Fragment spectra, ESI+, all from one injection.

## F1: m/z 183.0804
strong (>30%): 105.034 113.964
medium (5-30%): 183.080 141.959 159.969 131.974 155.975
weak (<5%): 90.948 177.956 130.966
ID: Neutral losses: C6H6 to 105.034. Likely Benzophenone, O=C(c1ccccc1)c1ccccc1 (C13H10O, [M+H]+). Eluted at 5.4 min.
Possible structures for C13H10O [M+H]+ (probability): Benzophenone, O=C(c1ccccc1)c1ccccc1: 0.79; none of these: 0.21

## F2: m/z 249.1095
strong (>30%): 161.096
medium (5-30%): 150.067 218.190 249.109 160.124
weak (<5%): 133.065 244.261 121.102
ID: [M+Na]+ of C12H18O4; a weak lead is 1,6-Bis(acryloyloxy)hexane, C=CC(=O)OCCCCCCOC(=O)C=C or something close to it. This ion alone may not settle the call. Eluted at 5.4 min.

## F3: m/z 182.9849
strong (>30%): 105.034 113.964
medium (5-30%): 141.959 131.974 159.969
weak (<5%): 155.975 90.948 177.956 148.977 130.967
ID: Likely inorganic or metal-containing ion. Eluted at 5.5 min.

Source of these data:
Species: Streptomyces albus
Instrument: Q Exactive
Preparation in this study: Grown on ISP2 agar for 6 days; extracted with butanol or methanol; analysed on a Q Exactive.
This injection: medium: ISP2 agar; strain: ATCC 21838; time: 6 days
Study: Streptomyces albus ATCC 21838
